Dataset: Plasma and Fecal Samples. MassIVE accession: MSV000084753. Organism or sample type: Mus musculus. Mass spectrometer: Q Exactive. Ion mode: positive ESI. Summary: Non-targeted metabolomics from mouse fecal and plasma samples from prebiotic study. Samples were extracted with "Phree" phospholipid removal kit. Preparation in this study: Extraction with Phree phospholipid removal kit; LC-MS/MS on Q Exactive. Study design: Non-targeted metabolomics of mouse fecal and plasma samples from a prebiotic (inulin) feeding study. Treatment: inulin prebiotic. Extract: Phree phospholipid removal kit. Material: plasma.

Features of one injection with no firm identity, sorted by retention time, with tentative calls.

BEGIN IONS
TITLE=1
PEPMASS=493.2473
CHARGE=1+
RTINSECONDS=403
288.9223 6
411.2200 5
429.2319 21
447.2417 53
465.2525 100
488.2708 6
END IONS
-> Neutral losses: CO to 465.2525, CH2O2 to 447.2417, CH2O2 + H2O to 429.2319. Ranked ion formulas (unconfirmed): C24H37N4O5S+ (score 0.14, explains 65%). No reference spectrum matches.

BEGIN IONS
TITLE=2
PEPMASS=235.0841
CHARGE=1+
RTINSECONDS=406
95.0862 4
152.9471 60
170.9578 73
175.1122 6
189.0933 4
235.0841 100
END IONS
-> Likely inorganic or metal-containing ion. (p = 0.80)

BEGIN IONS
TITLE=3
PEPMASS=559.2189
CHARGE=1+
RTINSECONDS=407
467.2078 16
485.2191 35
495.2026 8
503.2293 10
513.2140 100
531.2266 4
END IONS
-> Neutral losses: CH2O2 to 513.2140, C2H2O3 to 485.2191. Ranked ion formulas (unconfirmed): C29H35O11+ (score 0.56, explains 89%); C30H31N4O7+ (score 0.23, explains 89%). Under C29H35O11+: main product ions: 513.2140 C28H33O9+, 503.2293 C27H35O9+, 495.2026 C28H31O8+, 485.2191 C27H33O8+, 467.2078 C27H31O7+. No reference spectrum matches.

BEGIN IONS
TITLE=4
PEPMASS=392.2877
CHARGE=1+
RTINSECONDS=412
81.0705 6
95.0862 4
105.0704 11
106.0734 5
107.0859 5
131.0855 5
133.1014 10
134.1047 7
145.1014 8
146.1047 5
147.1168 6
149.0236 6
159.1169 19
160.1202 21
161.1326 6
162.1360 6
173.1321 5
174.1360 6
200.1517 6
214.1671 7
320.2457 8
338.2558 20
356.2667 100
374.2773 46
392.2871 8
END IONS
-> Ion formula C24H39O4+; adduct and structure open. The selected precursor is its M+1 isotope peak.

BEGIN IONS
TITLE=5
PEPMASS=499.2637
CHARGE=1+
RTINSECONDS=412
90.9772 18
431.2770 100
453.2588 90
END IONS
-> Neutral losses: CH2O2 to 453.2588. Ranked ion formulas (unconfirmed): C24H39N2O9+ (score 0.62, explains 75%). The first would be C24H38N2O9 as [M+H]+. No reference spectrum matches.

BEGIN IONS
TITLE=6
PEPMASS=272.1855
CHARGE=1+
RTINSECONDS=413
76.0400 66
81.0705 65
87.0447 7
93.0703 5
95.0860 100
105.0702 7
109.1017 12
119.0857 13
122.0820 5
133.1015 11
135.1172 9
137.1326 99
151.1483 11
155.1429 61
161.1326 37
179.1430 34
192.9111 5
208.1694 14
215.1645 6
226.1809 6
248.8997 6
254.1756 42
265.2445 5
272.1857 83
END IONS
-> Tentatively the lipid FA 12:1;O amide of glycine (C14H25NO4, [M+H]+). (p = 0.63).
Peaks: m/z 76.0400 C2H6NO2+ (C12H20O2 lost) | m/z 81.0705 C6H9+ (C8H17NO4 lost) | m/z 87.0447 C4H7O2+ (C10H19NO2 lost) | m/z 93.0703 C7H9+ (C7H17NO4 lost) | m/z 95.0860 C7H11+ (C7H15NO4 lost) | m/z 105.0702 C8H9+ (C6H17NO4 lost) | m/z 109.1017 C8H13+ (C6H13NO4 lost) | m/z 119.0857 C9H11+ (C5H15NO4 lost) | m/z 122.0820 C4H12NO3+ (C10H14O lost) | m/z 133.1015 C10H13+ (C4H13NO4 lost) | m/z 135.1172 C10H15+ (C4H11NO4 lost) | m/z 137.1326 C10H17+ (C4H9NO4 lost) | m/z 151.1483 C11H19+ (C3H7NO4 lost) | m/z 155.1429 C10H19O+ (C4H7NO3 lost) | m/z 161.1326 C12H17+ (C2H9NO4 lost) | m/z 179.1430 C12H19O+ (C2H7NO3 lost) | m/z 208.1694 C13H22NO+ (CH2O2 + H2O lost) | m/z 215.1645 C12H23O3+ (C2H3NO lost) | m/z 226.1809 C13H24NO2+ (CH2O2 lost) | m/z 254.1756 C14H24NO3+ (H2O lost) | m/z 272.1857 C14H26NO4+ (precursor)

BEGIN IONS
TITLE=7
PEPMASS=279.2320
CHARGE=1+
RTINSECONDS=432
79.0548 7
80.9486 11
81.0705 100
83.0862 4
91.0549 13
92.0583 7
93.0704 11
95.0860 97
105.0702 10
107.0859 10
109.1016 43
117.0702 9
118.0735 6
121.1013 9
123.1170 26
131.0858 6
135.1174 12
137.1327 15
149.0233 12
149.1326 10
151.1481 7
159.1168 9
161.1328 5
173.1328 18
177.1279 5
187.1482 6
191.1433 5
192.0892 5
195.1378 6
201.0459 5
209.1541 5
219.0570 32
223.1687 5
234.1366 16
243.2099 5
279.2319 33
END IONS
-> Probably FA 18:3, C18H30O2, as [M+H]+. (p = 0.81).
Peaks: m/z 79.0548 C6H7+ | m/z 81.0705 C6H9+ (C12H22O2 lost) | m/z 83.0862 C6H11+ (C12H20O2 lost) | m/z 91.0549 C7H7+ (C11H24O2 lost) | m/z 93.0704 C7H9+ (C11H22O2 lost) | m/z 95.0860 C7H11+ (C11H20O2 lost) | m/z 105.0702 C8H9+ (C10H22O2 lost) | m/z 107.0859 C8H11+ (C10H20O2 lost) | m/z 109.1016 C8H13+ (C10H18O2 lost) | m/z 117.0702 C9H9+ (C9H22O2 lost) | m/z 121.1013 C9H13+ (C9H18O2 lost) | m/z 123.1170 C9H15+ (C9H16O2 lost) | m/z 131.0858 C10H11+ (C8H20O2 lost) | m/z 135.1174 C10H15+ (C8H16O2 lost) | m/z 137.1327 C10H17+ (C8H14O2 lost) | m/z 149.1326 C11H17+ (C7H14O2 lost) | m/z 151.1481 C11H19+ (C7H12O2 lost) | m/z 161.1328 C12H17+ (C6H14O2 lost) | m/z 177.1279 C12H17O+ (C6H14O lost) | m/z 191.1433 C13H19O+ (C5H12O lost) | m/z 195.1378 C12H19O2+ (C6H12 lost) | m/z 209.1541 C13H21O2+ (C5H10 lost) | m/z 223.1687 C14H23O2+ (C4H8 lost) | m/z 279.2319 C18H31O2+ (precursor)

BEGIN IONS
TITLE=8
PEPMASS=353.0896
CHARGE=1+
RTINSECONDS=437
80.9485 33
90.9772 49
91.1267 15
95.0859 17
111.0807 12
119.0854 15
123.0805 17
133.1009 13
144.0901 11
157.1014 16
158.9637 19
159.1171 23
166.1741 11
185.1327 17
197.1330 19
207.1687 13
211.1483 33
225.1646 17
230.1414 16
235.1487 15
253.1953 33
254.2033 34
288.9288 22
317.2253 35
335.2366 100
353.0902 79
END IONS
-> Small ions: 159.1171 C12H15+, 157.1014 C12H13+, 133.1009 C10H13+, 123.0805 C8H11O+, 119.0854 C9H11+, 111.0807 C7H11O+, 95.0859 C7H11+. Formula: undetermined. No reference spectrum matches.

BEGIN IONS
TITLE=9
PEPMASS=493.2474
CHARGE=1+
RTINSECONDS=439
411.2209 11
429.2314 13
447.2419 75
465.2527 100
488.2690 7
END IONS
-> Neutral losses: CO to 465.2527, CH2O2 to 447.2419, CH2O2 + H2O to 429.2314. Ranked ion formulas (unconfirmed): C23H41O9S+ (score 0.13, explains 86%). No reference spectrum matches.

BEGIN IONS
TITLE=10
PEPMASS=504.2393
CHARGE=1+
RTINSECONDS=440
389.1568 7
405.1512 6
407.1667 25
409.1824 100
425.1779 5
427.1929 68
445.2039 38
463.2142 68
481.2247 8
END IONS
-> Ranked ion formulas (unconfirmed): C18H38N3O13+ (score 0.30, explains 90%). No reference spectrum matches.

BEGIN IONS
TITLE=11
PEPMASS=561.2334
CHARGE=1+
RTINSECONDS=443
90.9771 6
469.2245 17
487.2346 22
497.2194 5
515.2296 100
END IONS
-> Neutral losses: CH2O2 to 515.2296, C2H2O3 to 487.2346. Formula: undetermined. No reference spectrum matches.

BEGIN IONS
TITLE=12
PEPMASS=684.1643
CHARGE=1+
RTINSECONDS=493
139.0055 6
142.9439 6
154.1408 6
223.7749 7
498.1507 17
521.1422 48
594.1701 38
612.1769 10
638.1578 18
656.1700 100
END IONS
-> Neutral losses: CO to 656.1700, CH2O2 to 638.1578. Ranked ion formulas (unconfirmed): C24H35N3O18P+ (score 0.09, explains 83%). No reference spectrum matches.

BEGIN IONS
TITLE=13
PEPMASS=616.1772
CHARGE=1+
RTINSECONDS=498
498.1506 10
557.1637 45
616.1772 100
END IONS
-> Ranked ion formulas (unconfirmed): C28H30N3O13+ (score 0.40, explains 94%). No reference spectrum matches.

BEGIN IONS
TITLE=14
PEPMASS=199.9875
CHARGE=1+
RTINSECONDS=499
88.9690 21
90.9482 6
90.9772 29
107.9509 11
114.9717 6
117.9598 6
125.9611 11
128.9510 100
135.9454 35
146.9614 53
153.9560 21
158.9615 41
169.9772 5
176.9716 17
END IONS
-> Likely inorganic or metal-containing ion. (p = 0.80)

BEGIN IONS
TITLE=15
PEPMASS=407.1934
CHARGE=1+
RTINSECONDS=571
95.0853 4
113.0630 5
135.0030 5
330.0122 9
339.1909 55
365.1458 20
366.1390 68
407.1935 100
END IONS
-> Neutral losses: C3H6 to 365.1458. Small ions: 95.0853 C7H11+. Formula: undetermined. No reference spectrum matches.

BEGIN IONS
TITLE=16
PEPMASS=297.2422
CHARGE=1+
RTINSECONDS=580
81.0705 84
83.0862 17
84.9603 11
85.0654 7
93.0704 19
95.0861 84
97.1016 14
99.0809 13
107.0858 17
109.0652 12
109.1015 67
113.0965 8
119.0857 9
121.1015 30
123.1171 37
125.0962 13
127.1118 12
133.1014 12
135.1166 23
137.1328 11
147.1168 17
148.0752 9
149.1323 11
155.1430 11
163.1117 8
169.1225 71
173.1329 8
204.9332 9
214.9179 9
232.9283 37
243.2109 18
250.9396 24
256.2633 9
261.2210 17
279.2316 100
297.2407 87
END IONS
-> Neutral losses: H2O to 279.2316, 2 H2O to 261.2210, 3 H2O to 243.2109. Small ions: 169.1225 C10H17O2+, 155.1430 C10H19O+, 149.1323 C11H17+, 137.1328 C10H17+, 135.1166 C10H15+, 127.1118 C8H15O+, 125.0962 C8H13O+, 123.1171 C9H15+, 121.1015 C9H13+, 113.0965 C7H13O+, 109.1015 C8H13+, 109.0652 C7H9O+, 107.0858 C8H11+, 99.0809 C6H11O+, 97.1016 C7H13+, 95.0861 C7H11+, 93.0704 C7H9+, 85.0654 C5H9O+, 83.0862 C6H11+. Formula: undetermined. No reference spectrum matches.
